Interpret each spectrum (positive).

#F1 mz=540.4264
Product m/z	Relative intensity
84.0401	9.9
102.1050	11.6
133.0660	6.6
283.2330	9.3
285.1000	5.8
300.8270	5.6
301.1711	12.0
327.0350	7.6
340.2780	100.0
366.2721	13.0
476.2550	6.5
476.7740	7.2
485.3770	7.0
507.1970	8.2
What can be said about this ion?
Best ion formula, uncertain: C31H58NO6+. Much of the strong signal is not assigned to this ion. It comes off at 33.0 min.

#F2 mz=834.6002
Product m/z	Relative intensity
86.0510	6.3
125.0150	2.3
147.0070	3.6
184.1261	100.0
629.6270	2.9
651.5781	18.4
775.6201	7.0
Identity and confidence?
Best ion formula, uncertain: C48H85NO8P+. It comes off at 33.0 min.

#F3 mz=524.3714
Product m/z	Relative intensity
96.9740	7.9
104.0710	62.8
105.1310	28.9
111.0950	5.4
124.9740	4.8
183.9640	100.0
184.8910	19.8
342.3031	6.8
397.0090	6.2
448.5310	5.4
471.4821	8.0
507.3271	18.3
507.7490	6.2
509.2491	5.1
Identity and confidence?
Best ion formula, uncertain: C26H55NO7P+. It comes off at 33.0 min.

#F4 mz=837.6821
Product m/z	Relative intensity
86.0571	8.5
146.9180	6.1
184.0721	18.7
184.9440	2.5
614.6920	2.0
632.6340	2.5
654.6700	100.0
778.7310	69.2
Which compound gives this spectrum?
The ion is C47H95N2NaO6P+. A better scan would help confirm this. It comes off at 33.0 min.

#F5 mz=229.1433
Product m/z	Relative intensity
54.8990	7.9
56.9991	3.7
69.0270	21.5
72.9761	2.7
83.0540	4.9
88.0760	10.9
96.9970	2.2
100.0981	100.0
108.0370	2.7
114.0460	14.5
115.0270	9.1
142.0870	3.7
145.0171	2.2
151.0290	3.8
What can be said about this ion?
Best ion formula, uncertain: C12H21O4+. Another ion of the same compound would help confirm this. Much of the strong signal is not assigned to this ion. It comes off at 33.0 min.

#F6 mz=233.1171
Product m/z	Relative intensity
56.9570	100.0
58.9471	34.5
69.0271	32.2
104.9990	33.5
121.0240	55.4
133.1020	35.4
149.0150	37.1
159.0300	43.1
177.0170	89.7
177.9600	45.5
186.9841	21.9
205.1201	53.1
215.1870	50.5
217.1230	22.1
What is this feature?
No formula scored well. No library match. It comes off at 33.0 min.

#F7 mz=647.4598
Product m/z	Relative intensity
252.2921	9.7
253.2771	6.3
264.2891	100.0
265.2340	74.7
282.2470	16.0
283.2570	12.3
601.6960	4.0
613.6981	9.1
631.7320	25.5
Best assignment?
Best ion formula, uncertain: C42H64O3P+. A better scan would help confirm this. Much of the strong signal is not assigned to this ion. It comes off at 33.0 min.

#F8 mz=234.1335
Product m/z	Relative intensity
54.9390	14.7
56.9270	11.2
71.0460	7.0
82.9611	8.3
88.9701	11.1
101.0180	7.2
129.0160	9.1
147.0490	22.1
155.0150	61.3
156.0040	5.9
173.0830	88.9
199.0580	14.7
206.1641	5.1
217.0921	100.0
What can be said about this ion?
Best ion formula, uncertain: C10H20NO5+. Much of the strong signal is not assigned to this ion. It comes off at 33.0 min.

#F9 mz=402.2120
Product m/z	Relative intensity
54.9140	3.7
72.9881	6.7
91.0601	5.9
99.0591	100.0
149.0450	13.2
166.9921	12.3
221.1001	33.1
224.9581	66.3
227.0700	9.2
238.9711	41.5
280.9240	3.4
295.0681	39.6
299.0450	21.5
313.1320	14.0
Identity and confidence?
Reads as siloxane background ion. A better scan would help confirm this. Confidence 0.93. It comes off at 33.0 min.

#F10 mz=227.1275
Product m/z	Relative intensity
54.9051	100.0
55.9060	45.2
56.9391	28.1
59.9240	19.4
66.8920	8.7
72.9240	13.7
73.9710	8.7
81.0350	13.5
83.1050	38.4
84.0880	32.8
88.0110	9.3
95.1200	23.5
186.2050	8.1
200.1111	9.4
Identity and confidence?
The ion is C12H19O4+. A better scan would help confirm this. Much of the strong signal is not assigned to this ion. It comes off at 33.0 min.

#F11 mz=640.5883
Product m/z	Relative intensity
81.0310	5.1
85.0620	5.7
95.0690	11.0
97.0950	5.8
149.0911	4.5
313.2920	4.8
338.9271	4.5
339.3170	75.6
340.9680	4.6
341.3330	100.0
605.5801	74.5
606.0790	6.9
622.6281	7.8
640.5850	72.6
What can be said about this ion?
Best ion formula, uncertain: C39H78NO5+. A better scan would help confirm this. Much of the strong signal is not assigned to this ion. It comes off at 33.0 min.

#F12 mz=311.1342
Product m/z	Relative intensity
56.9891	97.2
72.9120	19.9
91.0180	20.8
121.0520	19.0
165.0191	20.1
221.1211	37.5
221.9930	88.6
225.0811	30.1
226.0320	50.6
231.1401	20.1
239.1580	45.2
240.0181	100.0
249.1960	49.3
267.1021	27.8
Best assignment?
Reads as siloxane background ion. A better scan would help confirm this. Confidence 0.93. It comes off at 33.0 min.

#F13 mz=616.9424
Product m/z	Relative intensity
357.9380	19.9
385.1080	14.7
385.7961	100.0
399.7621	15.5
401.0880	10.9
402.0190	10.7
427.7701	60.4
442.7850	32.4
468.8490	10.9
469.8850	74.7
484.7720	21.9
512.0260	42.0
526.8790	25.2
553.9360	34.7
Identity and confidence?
Reads as inorganic or metal-containing ion. Confidence 0.65. It comes off at 33.0 min.

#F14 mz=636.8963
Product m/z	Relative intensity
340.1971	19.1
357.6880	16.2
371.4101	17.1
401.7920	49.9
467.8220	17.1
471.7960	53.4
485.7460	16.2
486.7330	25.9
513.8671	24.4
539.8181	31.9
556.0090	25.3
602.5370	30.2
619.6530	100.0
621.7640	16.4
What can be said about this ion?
Reads as inorganic or metal-containing ion. Confidence 0.65. It comes off at 33.0 min.

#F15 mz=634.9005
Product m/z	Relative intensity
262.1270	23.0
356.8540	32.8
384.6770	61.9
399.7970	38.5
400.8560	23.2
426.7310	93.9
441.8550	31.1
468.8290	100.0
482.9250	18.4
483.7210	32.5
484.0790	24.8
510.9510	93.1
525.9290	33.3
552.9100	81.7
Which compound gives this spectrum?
Reads as inorganic or metal-containing ion. Confidence 0.65. It comes off at 33.0 min.

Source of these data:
Organism: Homo sapiens
Instrument: Orbitrap Eclipse
Study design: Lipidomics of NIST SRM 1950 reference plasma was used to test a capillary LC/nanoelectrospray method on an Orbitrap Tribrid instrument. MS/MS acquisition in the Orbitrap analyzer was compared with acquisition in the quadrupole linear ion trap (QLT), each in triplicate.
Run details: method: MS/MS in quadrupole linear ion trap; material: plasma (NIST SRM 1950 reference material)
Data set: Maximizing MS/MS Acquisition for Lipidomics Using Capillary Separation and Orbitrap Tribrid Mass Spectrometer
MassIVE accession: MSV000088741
